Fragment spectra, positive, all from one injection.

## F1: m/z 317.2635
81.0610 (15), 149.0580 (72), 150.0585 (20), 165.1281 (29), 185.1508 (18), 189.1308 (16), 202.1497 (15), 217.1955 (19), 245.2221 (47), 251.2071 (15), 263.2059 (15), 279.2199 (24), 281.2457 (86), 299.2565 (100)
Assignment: Mass differences fit H2O to 299.2565, 2 H2O to 281.2457. No confident formula. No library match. It comes off at 5.6 min.

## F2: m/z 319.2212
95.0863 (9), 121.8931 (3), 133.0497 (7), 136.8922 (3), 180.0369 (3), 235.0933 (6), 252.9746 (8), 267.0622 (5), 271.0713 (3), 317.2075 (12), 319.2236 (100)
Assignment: Ion formula probably C18H32NaO3+. This ion alone may not settle the call. It comes off at 6.3 min.

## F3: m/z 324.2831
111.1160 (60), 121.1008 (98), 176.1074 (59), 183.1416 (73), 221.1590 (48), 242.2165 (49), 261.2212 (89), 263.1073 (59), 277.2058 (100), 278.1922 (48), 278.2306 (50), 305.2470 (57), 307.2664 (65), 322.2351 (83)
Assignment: By mass alone: 111.1160 C8H15+. No confident formula. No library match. It comes off at 6.5 min.

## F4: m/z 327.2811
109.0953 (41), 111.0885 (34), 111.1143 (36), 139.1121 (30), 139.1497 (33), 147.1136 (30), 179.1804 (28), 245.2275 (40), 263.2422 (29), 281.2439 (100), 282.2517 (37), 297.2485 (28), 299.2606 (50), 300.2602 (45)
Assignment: Mass differences fit C2H6O to 281.2439. By mass alone: 139.1497 C10H19+. No confident formula. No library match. It comes off at 6.6 min.

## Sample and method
Organism: Mus musculus
Acquired on: maXis
Preparation in this study: Mouse samples and SA113 culture extracts (EtOAc/CHCl3 or MeOH) analysed by LC-MS on a maXis qTOF instrument.
Sample: group: G3
Title: Staphylococcus aureus SA113 - Mice atopic dermatitis experiments
MassIVE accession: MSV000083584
